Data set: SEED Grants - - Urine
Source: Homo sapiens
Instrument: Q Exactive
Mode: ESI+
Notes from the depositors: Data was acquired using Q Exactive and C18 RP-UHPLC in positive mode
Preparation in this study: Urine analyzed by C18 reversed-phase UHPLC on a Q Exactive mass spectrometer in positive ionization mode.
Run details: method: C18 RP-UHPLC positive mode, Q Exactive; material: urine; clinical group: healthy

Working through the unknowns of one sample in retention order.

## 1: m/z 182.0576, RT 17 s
- MAIN PEAKS, >10%: 87.0440 [C4H7O2+ (loss of C3H6KN)], 96.0443 [C5H6NO+ (loss of C2H7KO)], 106.0862 [C4H12NO2+ (loss of C3HK)], 136.0756, 182.0577 [C7H13KNO2+ (precursor)]
- OTHER PEAKS, <10%: 56.0500 [C3H6N+ (loss of C4H7KO2)], 58.0655 [C3H8N+ (loss of C4H5KO2)], 62.9821, 69.0338 [C4H5O+ (loss of C3H8KNO)], 76.0758 [C3H10NO+ (loss of C4H3KO)], 80.9479, 81.0335 [C5H5O+ (loss of C2H8KNO)], 91.0541 [C7H7+ (loss of H6KNO2)], 96.9218, 100.1120, 104.9922, 107.0896, 109.0759, 110.0576, 118.9714, 119.0491, 120.9871, 123.0436, 123.0549, 132.9868, 133.0316, 135.0554, 140.0686, 147.0437, 154.0857, 162.9976, 164.0695, 165.0545
Best ion formula, uncertain: C7H13KNO2+. Another ion of the same compound would help confirm this. Confidence 0.69.

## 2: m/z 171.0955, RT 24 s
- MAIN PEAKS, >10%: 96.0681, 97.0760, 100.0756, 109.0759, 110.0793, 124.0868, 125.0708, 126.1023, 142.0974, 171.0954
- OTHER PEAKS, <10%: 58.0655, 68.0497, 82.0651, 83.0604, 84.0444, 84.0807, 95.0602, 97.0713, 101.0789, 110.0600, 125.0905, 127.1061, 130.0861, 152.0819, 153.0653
[M+H]+ of C7H11N3O2; best candidate, uncertain: 3-methylhistidine, Cn1cncc1CC(N)C(=O)O. Likely class: Carboxylic acids and derivatives. The selected precursor is its M+1 isotope peak. Confidence 0.55.

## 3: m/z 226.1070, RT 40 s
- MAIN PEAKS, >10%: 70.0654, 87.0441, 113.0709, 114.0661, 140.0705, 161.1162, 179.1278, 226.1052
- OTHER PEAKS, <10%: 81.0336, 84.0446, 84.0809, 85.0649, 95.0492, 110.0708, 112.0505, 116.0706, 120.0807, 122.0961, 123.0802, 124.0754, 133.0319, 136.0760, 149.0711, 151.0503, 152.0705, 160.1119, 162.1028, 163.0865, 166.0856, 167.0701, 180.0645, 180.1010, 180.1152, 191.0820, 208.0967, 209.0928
Small ions: 160.1119 C11H14N+, 152.0705 C8H10NO2+, 140.0705 C7H10NO2+, 136.0760 C8H10NO+, 122.0961 C8H12N+, 120.0807 C8H10N+, 116.0706 C5H10NO2+, 110.0708 C5H8N3+, 87.0441 C4H7O2+, 84.0809 C5H10N+, 70.0654 C4H8N+.

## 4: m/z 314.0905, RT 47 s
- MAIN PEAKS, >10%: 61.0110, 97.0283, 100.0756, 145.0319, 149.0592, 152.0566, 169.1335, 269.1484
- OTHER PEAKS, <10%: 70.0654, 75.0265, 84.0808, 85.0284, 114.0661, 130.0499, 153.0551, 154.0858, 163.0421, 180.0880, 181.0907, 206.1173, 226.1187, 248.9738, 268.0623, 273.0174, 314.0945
Small ions: 154.0858 C8H12NO2+, 153.0551 C8H9O3+, 130.0499 C5H8NO3+, 114.0661 C4H8N3O+, 100.0756 C5H10NO+, 97.0283 C5H5O2+, 85.0284 C4H5O2+, 84.0808 C5H10N+, 70.0654 C4H8N+.

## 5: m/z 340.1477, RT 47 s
- MAIN PEAKS, >10%: 61.0399, 84.0808 [C5H10N+], 96.0807 [C6H10N+], 100.0756 [C5H10NO+], 114.0661 [C4H8N3O+], 120.0809 [C8H10N+], 136.0757 [C8H10NO+], 164.0704 [C9H10NO2+ (loss of C4H13N2NaO4)], 165.0543 [C9H9O3+ (loss of C4H14N3NaO3)], 183.0650 [C9H11O4+ (loss of C4H12N3NaO2)], 225.1209 [C9H18N2NaO3+ (loss of C4H5NO3)], 227.0642 [C7H12N2NaO5+ (loss of C6H11NO)], 241.1545 [C12H21N2O3+ (loss of CH2NNaO3)], 340.1475 [C13H23N3NaO6+ (precursor)]
- OTHER PEAKS, <10%: 58.0654 [C3H8N+], 60.0448 [C2H6NO+], 70.0655 [C4H8N+], 75.0263, 85.0285 [C4H5O2+], 110.0709 [C5H8N3+], 127.0752 [C7H11O2+], 129.0654 [C5H9N2O2+], 137.0599 [C8H9O2+], 147.0760 [C5H11N2O3+ (loss of C8H12NNaO3)], 156.0269 [C4H7NNaO4+ (loss of C9H16N2O2)], 163.0367 [C7H8NaO3+ (loss of C6H15N3O3)], 166.0855 [C9H12NO2+ (loss of C4H11N2NaO4)], 183.0491, 189.0433, 207.1128 [C11H15N2O2+ (loss of C2H8NNaO4)], 210.0380 [C7H9NNaO5+ (loss of C6H14N2O)], 223.1443 [C12H19N2O2+ (loss of CH4NNaO4)], 237.0350, 254.0601, 261.1228, 295.1255 [C12H20N2NaO5+ (loss of CH3NO)]
Best ion formula, uncertain: C13H23N3NaO6+. Another ion of the same compound would help confirm this. Confidence 0.81.

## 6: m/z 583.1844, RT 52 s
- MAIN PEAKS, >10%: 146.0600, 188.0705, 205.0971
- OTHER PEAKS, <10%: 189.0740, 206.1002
Formula candidates: C28H31N4O8S+, score 0.11.

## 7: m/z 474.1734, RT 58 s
- MAIN PEAKS, >10%: 188.0704 [C11H10NO2+], 205.0968 [C11H13N2O2+], 345.1304 [C15H17N6O4+ (loss of C5H7NO3)]
- OTHER PEAKS, <10%: 114.0662, 132.0446 [C8H6NO+], 146.0593 [C9H8NO+], 259.1181, 302.1245 [C14H16N5O3+ (loss of C6H8N2O4)], 346.1334, 474.1753 [C20H24N7O7+ (precursor)]
[M+H]+ of C20H23N7O7; best candidate, uncertain: Folinic acid, Nc1nc(=O)c2c([nH]1)NCC(CNc1ccc(C(=O)NC(CCC(=O)O)C(=O)O)cc1)N2C=O. Confidence 0.55.
Structure candidates for C20H23N7O7 [M+H]+, most likely first: Folinic acid, Nc1nc(=O)c2c([nH]1)NCC(CNc1ccc(C(=O)NC(CCC(=O)O)C(=O)O)cc1)N2C=O 0.55; CN1C(=O)c2nc(N)nc(=O)n2CC1CNc1ccc(C(=O)NC(CCC(=O)O)C(=O)O)cc1 0.15; 10-Formyltetrahydrofolate, Nc1nc2c(c(=O)[nH]1)NC(CN(C=O)c1ccc(C(=O)NC(CCC(=O)O)C(=O)O)cc1)CN2 0.05; Nc1nc(O)c2c(n1)NC(CNc1ccc(C(=O)NC(CCC(=O)O)C(=O)O)cc1)CN2C=O 0.05; something else 0.20

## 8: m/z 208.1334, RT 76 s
- MAIN PEAKS, >10%: 69.0701 [C5H9+ (loss of C7H9NO2)], 70.0654 [C4H8N+ (loss of C8H10O2)], 86.0601 [C4H8NO+ (loss of C8H10O)], 96.0443 [C5H6NO+ (loss of C7H12O)], 98.0599 [C5H8NO+ (loss of C7H10O)], 114.0550 [C5H8NO2+ (loss of C7H10)], 121.0283 [C7H5O2+ (loss of C5H13N)], 150.9354, 168.9462
- OTHER PEAKS, <10%: 68.0498, 73.0287 [C3H5O2+ (loss of C9H13N)], 73.0651 [C4H9O+ (loss of C8H9NO)], 81.0337 [C5H5O+ (loss of C7H13NO)], 93.0699, 105.0335, 111.0439 [C6H7O2+ (loss of C6H11N)], 120.0441 [C7H6NO+ (loss of C5H12O)], 122.0601 [C7H8NO+ (loss of C5H10O)], 135.0443 [C8H7O2+ (loss of C4H11N)], 150.0546, 164.0696 [C9H10NO2+ (loss of C3H8)], 164.0825, 165.1017, 166.9983, 168.0657, 192.0650, 193.0978
Best ion formula, uncertain: C12H18NO2+. Confidence 0.61.

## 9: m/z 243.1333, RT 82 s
- MAIN PEAKS, >10%: 69.0702 [C5H9+ (loss of C6H10N2O4)], 84.0445 [C4H6NO+ (loss of C7H13NO3)], 84.0808 [C5H10N+ (loss of C6H9NO4)], 85.0284 [C4H5O2+ (loss of C7H14N2O2)], 97.0647 [C6H9O+ (loss of C5H10N2O3)], 114.0913 [C6H12NO+ (loss of C5H7NO3)], 129.0657 [C5H9N2O2+ (loss of C6H10O2)], 130.0499 [C5H8NO3+ (loss of C6H11NO)], 131.0527, 147.0762 [C5H11N2O3+ (loss of C6H8O)], 196.0603, 202.0473, 212.0851, 226.1074 [C11H16NO4+ (loss of NH3)], 243.1355 [C11H19N2O4+ (precursor)]
- OTHER PEAKS, <10%: 61.0401, 83.0493 [C5H7O+ (loss of C6H12N2O3)], 83.0604 [C4H7N2+ (loss of C7H12O4)], 101.0709 [C4H9N2O+ (loss of C7H10O3)], 114.0661, 134.0966, 135.0997, 150.0548 [C8H8NO2+ (loss of C3H11NO2)], 164.0819, 185.0808 [C9H13O4+ (loss of C2H6N2)], 197.1281 [C10H17N2O2+ (loss of CH2O2)], 198.1315
C11H19N2O4+; most likely C11H18N2O4 as [M+H]+. No structure assigned. Likely class: Carboxylic acids and derivatives. Confidence 0.70.

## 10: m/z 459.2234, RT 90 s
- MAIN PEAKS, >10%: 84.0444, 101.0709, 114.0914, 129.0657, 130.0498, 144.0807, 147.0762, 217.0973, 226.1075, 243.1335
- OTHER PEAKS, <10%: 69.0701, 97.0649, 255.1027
Formula candidates: C23H31N4O6+, score 0.61. The first would be C23H30N4O6 as [M+H]+. Under C23H31N4O6+: fragment formulas: 243.1335 C11H19N2O4+, 226.1075 C11H16NO4+, 217.0973 C12H13N2O2+, 147.0762 C5H11N2O3+, 144.0807 C10H10N+, 130.0498 C5H8NO3+, 129.0657 C5H9N2O2+, 114.0914 C6H12NO+, 101.0709 C4H9N2O+, 97.0649 C6H9O+, 84.0444 C4H6NO+, 69.0701 C5H9+.

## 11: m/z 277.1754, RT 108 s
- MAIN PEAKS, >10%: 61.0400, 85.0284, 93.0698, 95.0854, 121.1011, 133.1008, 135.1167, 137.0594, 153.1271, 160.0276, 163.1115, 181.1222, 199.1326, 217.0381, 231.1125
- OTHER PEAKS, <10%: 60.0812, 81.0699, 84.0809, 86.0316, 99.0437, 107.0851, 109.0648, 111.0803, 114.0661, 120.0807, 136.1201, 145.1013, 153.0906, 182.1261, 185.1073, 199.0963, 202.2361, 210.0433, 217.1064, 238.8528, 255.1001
Formula candidates: C12H25N2O5+, score 0.54. Under C12H25N2O5+: main product ions: 217.1064 C10H17O5+, 199.1326 C11H19O3+, 199.0963 C10H15O4+, 181.1222 C11H17O2+, 163.1115 C11H15O+, 153.1271 C10H17O+, 153.0906 C9H13O2+, 145.1013 C11H13+, 137.0594 C8H9O2+, 135.1167 C10H15+, 133.1008 C10H13+, 121.1011 C9H13+, 120.0807 C8H10N+, 111.0803 C7H11O+, 109.0648 C7H9O+, 107.0851 C8H11+, 99.0437 C5H7O2+, 95.0854 C7H11+, 93.0698 C7H9+, 85.0284 C4H5O2+, 84.0809 C5H10N+, 81.0699 C6H9+, 60.0812 C3H10N+.

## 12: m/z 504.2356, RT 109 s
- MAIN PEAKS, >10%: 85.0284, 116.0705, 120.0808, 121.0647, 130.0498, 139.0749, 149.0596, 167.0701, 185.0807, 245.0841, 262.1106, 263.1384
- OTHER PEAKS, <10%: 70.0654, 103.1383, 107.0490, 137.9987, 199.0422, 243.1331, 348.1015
Small ions: 130.0498 C5H8NO3+, 121.0647 C8H9O+, 120.0808 C8H10N+, 116.0705 C5H10NO2+, 107.0490 C7H7O+, 85.0284 C4H5O2+, 70.0654 C4H8N+.

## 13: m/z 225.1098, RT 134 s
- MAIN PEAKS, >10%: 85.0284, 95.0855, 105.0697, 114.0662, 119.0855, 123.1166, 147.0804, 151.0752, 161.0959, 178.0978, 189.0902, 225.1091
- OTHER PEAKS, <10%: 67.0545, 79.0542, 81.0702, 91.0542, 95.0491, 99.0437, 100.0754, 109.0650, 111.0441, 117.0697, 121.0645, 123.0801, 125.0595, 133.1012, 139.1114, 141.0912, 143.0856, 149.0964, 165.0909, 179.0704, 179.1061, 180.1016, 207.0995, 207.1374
Mass differences fit H2O to 207.0995. Small ions: 141.0912 C8H13O2+, 139.1114 C9H15O+, 123.1166 C9H15+, 114.0662 C4H8N3O+, 100.0754 C5H10NO+, 99.0437 C5H7O2+, 95.0855 C7H11+, 85.0284 C4H5O2+, 81.0702 C6H9+, 67.0545 C5H7+.

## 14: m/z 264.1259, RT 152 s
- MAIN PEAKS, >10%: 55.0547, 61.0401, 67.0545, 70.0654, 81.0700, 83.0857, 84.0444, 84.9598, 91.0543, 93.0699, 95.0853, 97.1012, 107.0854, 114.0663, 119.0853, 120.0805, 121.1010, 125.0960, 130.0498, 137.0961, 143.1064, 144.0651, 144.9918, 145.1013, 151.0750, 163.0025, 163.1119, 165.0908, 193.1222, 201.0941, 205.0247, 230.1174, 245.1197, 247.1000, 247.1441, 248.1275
Mass differences fit NH3 to 247.1000. Small ions: 145.1013 C11H13+, 144.0651 C6H10NO3+, 143.1064 C8H15O2+, 130.0498 C5H8NO3+, 125.0960 C8H13O+, 121.1010 C9H13+, 120.0805 C8H10N+, 119.0853 C9H11+, 107.0854 C8H11+, 97.1012 C7H13+, 95.0853 C7H11+, 93.0699 C7H9+, 91.0543 C7H7+, 84.0444 C4H6NO+, 83.0857 C6H11+, 81.0700 C6H9+, 70.0654 C4H8N+, 67.0545 C5H7+, 55.0547 C4H7+.

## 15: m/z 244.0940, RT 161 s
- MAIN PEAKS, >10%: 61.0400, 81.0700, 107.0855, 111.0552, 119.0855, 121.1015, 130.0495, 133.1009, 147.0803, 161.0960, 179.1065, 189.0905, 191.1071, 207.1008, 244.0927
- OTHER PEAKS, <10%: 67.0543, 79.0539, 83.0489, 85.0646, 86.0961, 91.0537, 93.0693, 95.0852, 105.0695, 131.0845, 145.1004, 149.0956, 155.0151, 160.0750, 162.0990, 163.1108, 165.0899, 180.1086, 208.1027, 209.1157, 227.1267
Small ions: 149.0956 C10H13O+, 133.1009 C10H13+, 130.0495 C5H8NO3+, 121.1015 C9H13+, 119.0855 C9H11+, 111.0552 C5H7N2O+, 107.0855 C8H11+, 105.0695 C8H9+, 95.0852 C7H11+, 93.0693 C7H9+, 91.0537 C7H7+, 86.0961 C5H12N+, 85.0646 C5H9O+, 83.0489 C5H7O+, 81.0700 C6H9+, 79.0539 C6H7+, 67.0543 C5H7+.
